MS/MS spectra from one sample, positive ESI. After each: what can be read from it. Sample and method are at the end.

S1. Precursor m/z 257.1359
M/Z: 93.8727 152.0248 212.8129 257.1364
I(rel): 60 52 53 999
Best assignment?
Best ion formula, uncertain: C11H22NaO5+. This scan alone may not settle the call. tR 25.9 min.

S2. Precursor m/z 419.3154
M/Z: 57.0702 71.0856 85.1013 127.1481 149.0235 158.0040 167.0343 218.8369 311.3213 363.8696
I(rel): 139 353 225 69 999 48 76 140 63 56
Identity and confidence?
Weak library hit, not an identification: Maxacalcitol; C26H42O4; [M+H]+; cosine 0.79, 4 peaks. Formula candidates: C26H43O4+ (52% of fragment height). If right, neutral C26H42O4, [M+H]+. Under C26H43O4+: peaks explained: 167.0343 C8H7O4+, 149.0235 C8H5O3+, 127.1481 C9H19+, 85.1013 C6H13+, 71.0856 C5H11+, 57.0702 C4H9+. tR 25.9 min.

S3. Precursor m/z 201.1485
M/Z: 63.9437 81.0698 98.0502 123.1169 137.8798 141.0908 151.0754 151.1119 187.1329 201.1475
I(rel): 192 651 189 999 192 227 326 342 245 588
assignment: - [C6H9+ (loss of C5H12O3)] - [C9H15+ (loss of C2H6O3)] - [C8H13O2+ (loss of C3H8O)] - [C10H15O+ (loss of CH6O2)] [C10H19O3+ (loss of CH2)] [precursor]
Identity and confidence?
C11H21O3+; most likely C11H20O3 as [M+H]+. No structure assigned. (p = 0.80). tR 25.9 min.

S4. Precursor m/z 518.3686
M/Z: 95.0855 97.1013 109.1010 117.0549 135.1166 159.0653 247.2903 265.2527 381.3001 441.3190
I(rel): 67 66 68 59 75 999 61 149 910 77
assignment: [C7H11+] [C7H13+] [C8H13+] [C5H9O3+] [C10H15+] [C7H11O4+] - [C18H33O+] [C23H41O4+ (loss of C4H11NO4)] -
What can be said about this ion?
Tentatively 2,3-diacetyloxypropyl 9-acetyloxyoctadecanoate, CCCCCCCCCC(CCCCCCCC(=O)OCC(COC(C)=O)OC(C)=O)OC(C)=O or a related isomer (C27H48O8, [M+NH4]+). (p = 0.52). tR 26.0 min.
Chance of each structure for C27H48O8 [M+NH4]+: 2,3-diacetyloxypropyl 12-acetyloxyoctadecanoate, CCCCCCC(CCCCCCCCCCC(=O)OCC(COC(C)=O)OC(C)=O)OC(C)=O 0.30; 1,3-diacetyloxypropan-2-yl 12-acetyloxyoctadecanoate, CCCCCCC(CCCCCCCCCCC(=O)OC(COC(C)=O)COC(C)=O)OC(C)=O 0.07; CCCCCCCC(CCCCCCCCCC(=O)OCC(COC(C)=O)OC(C)=O)OC(C)=O 0.06; 2,3-diacetyloxypropyl 9-acetyloxyoctadecanoate, CCCCCCCCCC(CCCCCCCC(=O)OCC(COC(C)=O)OC(C)=O)OC(C)=O 0.04; 1,3-diacetyloxypropan-2-yl 10-acetyloxyoctadecanoate, CCCCCCCCC(CCCCCCCCC(=O)OC(COC(C)=O)COC(C)=O)OC(C)=O 0.03; not listed 0.50

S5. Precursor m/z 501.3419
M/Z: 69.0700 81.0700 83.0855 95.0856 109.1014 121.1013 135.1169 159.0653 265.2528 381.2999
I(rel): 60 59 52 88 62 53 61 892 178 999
assignment: [C5H9+] [C6H9+] [C6H11+] [C7H11+] [C8H13+] [C9H13+] [C10H15+] [C7H11O4+] [C18H33O+] [C23H41O4+ (loss of C4H8O4)]
Best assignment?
C27H49O8+; most likely C27H48O8 as [M+H]+. No structure assigned. (p = 0.97). tR 26.0 min.
Chance of each structure for C27H48O8 [M+H]+: 2,3-diacetyloxypropyl 12-acetyloxyoctadecanoate, CCCCCCC(CCCCCCCCCCC(=O)OCC(COC(C)=O)OC(C)=O)OC(C)=O 0.30; CCCCCCCC(CCCCCCCCCC(=O)OCC(COC(C)=O)OC(C)=O)OC(C)=O 0.08; 1,3-diacetyloxypropan-2-yl 12-acetyloxyoctadecanoate, CCCCCCC(CCCCCCCCCCC(=O)OC(COC(C)=O)COC(C)=O)OC(C)=O 0.05; not listed 0.57

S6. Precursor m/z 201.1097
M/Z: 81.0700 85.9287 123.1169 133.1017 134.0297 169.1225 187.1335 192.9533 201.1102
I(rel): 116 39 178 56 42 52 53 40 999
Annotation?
Best ion formula, uncertain: C8H18NaO4+. The call may need more than this one scan. tR 26.2 min.

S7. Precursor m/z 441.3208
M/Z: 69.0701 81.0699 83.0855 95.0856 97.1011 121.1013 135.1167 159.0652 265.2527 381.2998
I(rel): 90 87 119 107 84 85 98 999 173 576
assignment: [C5H9+] [C6H9+] [C6H11+] [C7H11+] [C7H13+] [C9H13+] [C10H15+] [C7H11O4+] [C18H33O+ (loss of C7H12O5)] [C23H41O4+ (loss of C2H4O2)]
Annotation?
C25H45O6+; most likely C25H44O6 as [M+H]+. No structure assigned. Class: Glycerolipids. (p = 0.95). tR 26.2 min.

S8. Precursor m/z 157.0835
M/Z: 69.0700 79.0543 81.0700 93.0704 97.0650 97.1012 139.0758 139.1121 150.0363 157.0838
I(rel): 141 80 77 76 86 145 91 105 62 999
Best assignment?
Best ion formula, uncertain: C6H14NaO3+. The call may need more than this one scan. tR 26.2 min.

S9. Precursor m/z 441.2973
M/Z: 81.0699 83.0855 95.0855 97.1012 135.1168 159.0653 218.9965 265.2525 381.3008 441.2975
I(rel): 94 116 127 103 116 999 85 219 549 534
assignment: [C6H9+] [C6H11+] [C7H11+] [C7H13+] [C10H15+] [C7H11O4+] - [C18H33O+ (loss of C8H9NaO3)] [C23H41O4+ (loss of C3HNa)] [precursor]
What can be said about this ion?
Tentatively Diisononyl phthalate, CC(C)CCCCCCOC(=O)c1ccccc1C(=O)OCCCCCCC(C)C or a related isomer (C26H42O4, [M+Na]+). This ion alone may not settle the call. (p = 0.54). tR 26.2 min.

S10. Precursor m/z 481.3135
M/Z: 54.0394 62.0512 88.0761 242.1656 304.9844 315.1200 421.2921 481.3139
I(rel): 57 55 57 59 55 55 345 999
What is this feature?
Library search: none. No confident formula. Precursor loses C2H4O2 to 421.2921. By mass alone: 88.0761 C4H10NO+. tR 26.2 min.

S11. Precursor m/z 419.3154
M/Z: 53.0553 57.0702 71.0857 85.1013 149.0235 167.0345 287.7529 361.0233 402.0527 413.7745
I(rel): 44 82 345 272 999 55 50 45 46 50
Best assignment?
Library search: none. Formula candidates: C26H43O4+ (61% of fragment height). If right, neutral C26H42O4, [M+H]+. Under C26H43O4+: fragment formulas: 167.0345 C8H7O4+, 149.0235 C8H5O3+, 85.1013 C6H13+, 71.0857 C5H11+, 57.0702 C4H9+. tR 26.2 min.

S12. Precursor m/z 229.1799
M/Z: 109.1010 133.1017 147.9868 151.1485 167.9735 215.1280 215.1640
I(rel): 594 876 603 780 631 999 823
assignment: [C8H13+ (loss of C5H12O3)] [C10H13+ (loss of C3H12O3)] - [C11H19+ (loss of C2H6O3)] - - [C12H23O3+ (loss of CH2)]
What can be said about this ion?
Best ion formula, uncertain: C13H25O3+. (p = 0.69). tR 26.5 min.

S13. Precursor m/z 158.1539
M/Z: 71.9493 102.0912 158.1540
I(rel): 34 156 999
assignment: - [C5H12NO+ (loss of C4H8)] [precursor]
What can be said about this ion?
C9H20NO+; most likely C9H19NO as [M+H]+. No structure assigned. This scan alone may not settle the call. (p = 0.85). tR 26.5 min.

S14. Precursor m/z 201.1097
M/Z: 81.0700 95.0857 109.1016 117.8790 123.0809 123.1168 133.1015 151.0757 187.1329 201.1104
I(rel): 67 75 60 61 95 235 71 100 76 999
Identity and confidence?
Best ion formula, uncertain: C8H18NaO4+. The call may need more than this one scan. tR 26.5 min.

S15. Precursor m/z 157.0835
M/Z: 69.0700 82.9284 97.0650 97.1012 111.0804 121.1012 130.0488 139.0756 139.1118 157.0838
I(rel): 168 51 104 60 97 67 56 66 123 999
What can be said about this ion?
Best ion formula, uncertain: C6H14NaO3+. The call may need more than this one scan. tR 26.5 min.

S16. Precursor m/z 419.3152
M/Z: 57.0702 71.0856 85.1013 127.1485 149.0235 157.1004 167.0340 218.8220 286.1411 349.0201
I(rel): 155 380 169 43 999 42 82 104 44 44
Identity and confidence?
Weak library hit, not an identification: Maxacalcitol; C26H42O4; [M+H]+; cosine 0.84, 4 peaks. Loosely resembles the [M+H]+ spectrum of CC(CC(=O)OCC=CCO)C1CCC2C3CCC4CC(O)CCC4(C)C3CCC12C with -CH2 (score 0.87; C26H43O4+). Formula candidates: C26H43O4+ (66% of fragment height). Under C26H43O4+: fragment formulas: 167.0340 C8H7O4+, 157.1004 C12H13+, 149.0235 C8H5O3+, 127.1485 C9H19+, 85.1013 C6H13+, 71.0856 C5H11+, 57.0702 C4H9+. tR 26.6 min.

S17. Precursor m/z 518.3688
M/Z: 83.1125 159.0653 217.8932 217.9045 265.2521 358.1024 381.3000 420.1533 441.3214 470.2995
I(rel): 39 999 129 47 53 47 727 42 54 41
assignment: - [C7H11O4+] - - [C18H33O+] - [C23H41O4+ (loss of C4H11NO4)] - [C25H45O6+ (loss of C2H7NO2)] -
Best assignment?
Tentatively 2,3-diacetyloxypropyl 9-acetyloxyoctadecanoate, CCCCCCCCCC(CCCCCCCC(=O)OCC(COC(C)=O)OC(C)=O)OC(C)=O or a related isomer (C27H48O8, [M+NH4]+). (p = 0.52). tR 26.7 min.
Chance of each structure for C27H48O8 [M+NH4]+: 2,3-diacetyloxypropyl 12-acetyloxyoctadecanoate, CCCCCCC(CCCCCCCCCCC(=O)OCC(COC(C)=O)OC(C)=O)OC(C)=O 0.30; 1,3-diacetyloxypropan-2-yl 12-acetyloxyoctadecanoate, CCCCCCC(CCCCCCCCCCC(=O)OC(COC(C)=O)COC(C)=O)OC(C)=O 0.07; CCCCCCCC(CCCCCCCCCC(=O)OCC(COC(C)=O)OC(C)=O)OC(C)=O 0.06; 2,3-diacetyloxypropyl 9-acetyloxyoctadecanoate, CCCCCCCCCC(CCCCCCCC(=O)OCC(COC(C)=O)OC(C)=O)OC(C)=O 0.04; 1,3-diacetyloxypropan-2-yl 10-acetyloxyoctadecanoate, CCCCCCCCC(CCCCCCCCC(=O)OC(COC(C)=O)COC(C)=O)OC(C)=O 0.03; not listed 0.50

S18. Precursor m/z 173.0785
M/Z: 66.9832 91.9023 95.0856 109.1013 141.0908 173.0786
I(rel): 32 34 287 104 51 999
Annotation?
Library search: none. No confident formula. tR 26.7 min.

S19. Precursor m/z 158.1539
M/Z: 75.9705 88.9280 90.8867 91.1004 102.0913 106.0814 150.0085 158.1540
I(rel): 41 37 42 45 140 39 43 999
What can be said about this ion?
C9H20NO+; most likely C9H19NO as [M+H]+. No structure assigned. tR 26.8 min.

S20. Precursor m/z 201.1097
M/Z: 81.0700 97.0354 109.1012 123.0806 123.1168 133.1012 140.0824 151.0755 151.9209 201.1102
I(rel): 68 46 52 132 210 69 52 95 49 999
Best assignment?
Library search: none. No confident formula. tR 26.9 min.

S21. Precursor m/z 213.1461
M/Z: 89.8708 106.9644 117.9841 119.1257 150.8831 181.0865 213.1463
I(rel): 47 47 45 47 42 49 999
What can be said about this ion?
Composition C10H22NaO3+; not identified further. This ion alone may not settle the call. tR 27.0 min.

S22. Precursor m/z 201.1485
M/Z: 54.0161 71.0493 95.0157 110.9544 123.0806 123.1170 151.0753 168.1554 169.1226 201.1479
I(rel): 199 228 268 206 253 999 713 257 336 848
assignment: - [C4H7O+ (loss of C7H14O2)] - - [C8H11O+ (loss of C3H10O2)] [C9H15+ (loss of C2H6O3)] - - [C10H17O2+ (loss of CH4O)] [precursor]
Best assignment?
Best ion formula, uncertain: C11H21O3+. (p = 0.69). tR 27.0 min.

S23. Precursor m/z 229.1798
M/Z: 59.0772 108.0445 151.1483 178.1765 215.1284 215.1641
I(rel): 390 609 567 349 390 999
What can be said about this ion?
Best ion formula, uncertain: C13H25O3+. tR 27.0 min.

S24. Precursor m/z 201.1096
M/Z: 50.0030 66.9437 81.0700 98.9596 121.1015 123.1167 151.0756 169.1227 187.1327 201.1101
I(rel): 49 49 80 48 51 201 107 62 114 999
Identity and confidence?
Best ion formula, uncertain: C8H18NaO4+. The call may need more than this one scan. tR 27.3 min.

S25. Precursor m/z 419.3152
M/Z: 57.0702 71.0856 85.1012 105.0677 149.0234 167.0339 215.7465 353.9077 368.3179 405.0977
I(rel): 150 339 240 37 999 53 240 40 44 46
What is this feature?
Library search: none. Formula candidates: C26H43O4+ (62% of fragment height). If right, neutral C26H42O4, [M+H]+. Under C26H43O4+: fragments: 167.0339 C8H7O4+, 149.0234 C8H5O3+, 85.1012 C6H13+, 71.0856 C5H11+, 57.0702 C4H9+. tR 27.3 min.

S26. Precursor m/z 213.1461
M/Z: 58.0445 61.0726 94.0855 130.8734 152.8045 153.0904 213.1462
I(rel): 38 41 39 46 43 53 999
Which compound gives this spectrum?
Composition C10H22NaO3+; not identified further. This ion alone may not settle the call. tR 27.3 min.

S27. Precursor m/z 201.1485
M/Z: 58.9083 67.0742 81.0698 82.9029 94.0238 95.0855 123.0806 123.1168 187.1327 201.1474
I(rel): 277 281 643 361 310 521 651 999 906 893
assignment: - - [C6H9+ (loss of C5H12O3)] - - [C7H11+ (loss of C4H10O3)] [C8H11O+ (loss of C3H10O2)] [C9H15+ (loss of C2H6O3)] [C10H19O3+ (loss of CH2)] [precursor]
What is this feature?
C11H21O3+; most likely C11H20O3 as [M+H]+. No structure assigned. (p = 0.82). tR 27.3 min.

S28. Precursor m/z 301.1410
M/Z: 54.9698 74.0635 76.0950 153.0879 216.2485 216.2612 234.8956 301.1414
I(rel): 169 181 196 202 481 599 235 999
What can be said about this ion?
Best ion formula, uncertain: C16H22NaO4+. This ion alone may not settle the call. tR 27.5 min.

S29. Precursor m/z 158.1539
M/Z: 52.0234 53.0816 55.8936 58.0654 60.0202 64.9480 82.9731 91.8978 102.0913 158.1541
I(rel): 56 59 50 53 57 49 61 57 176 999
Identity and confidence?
C9H20NO+; most likely C9H19NO as [M+H]+. No structure assigned. tR 27.6 min.

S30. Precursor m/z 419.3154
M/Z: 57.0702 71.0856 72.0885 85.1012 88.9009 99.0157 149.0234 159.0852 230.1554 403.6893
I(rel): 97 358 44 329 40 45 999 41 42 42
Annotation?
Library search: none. Formula candidates: C26H43O4+ (67% of fragment height). If right, neutral C26H42O4, [M+H]+. Under C26H43O4+: main product ions: 149.0234 C8H5O3+, 85.1012 C6H13+, 71.0856 C5H11+, 57.0702 C4H9+. tR 27.6 min.

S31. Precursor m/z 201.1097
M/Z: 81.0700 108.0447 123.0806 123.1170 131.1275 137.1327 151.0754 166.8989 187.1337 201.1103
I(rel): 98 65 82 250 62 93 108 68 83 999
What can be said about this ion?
Best ion formula, uncertain: C8H18NaO4+. The call may need more than this one scan. tR 27.6 min.

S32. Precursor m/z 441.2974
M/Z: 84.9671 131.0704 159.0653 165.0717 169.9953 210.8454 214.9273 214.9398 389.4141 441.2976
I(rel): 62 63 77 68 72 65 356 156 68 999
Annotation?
Composition C26H42NaO4+; not identified further. This ion alone may not settle the call. tR 27.6 min.

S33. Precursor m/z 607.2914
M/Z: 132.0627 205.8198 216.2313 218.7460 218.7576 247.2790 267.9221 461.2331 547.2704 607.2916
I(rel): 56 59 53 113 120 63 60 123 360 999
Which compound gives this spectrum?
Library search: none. No confident formula. Precursor loses C2H4O2 to 547.2704, C6H10O4 to 461.2331. tR 27.6 min.

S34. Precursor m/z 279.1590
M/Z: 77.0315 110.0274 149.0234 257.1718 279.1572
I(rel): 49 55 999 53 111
assignment: - - [C8H5O3+ (loss of C8H18O)] - [precursor]
What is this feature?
C16H23O4+; most likely C16H22O4 as [M+H]+. No structure assigned. Class: Benzene and substituted derivatives. (p = 0.88). tR 27.8 min.
Chance of each structure for C16H22O4 [M+H]+: Octyl hydrogen phthalate, CCCCCCCCOC(=O)c1ccccc1C(=O)O 0.25; Dibutyl phthalate, CCCCOC(=O)c1ccccc1C(=O)OCCCC 0.06; Diisobutyl phthalate, CC(C)COC(=O)c1ccccc1C(=O)OCC(C)C 0.05; not listed 0.64

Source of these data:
Source given for the study: environmental samples
Method: laboratory 24
Material: algae extract 5% in marine DOM
Extract: PPL solid-phase extraction
Dataset: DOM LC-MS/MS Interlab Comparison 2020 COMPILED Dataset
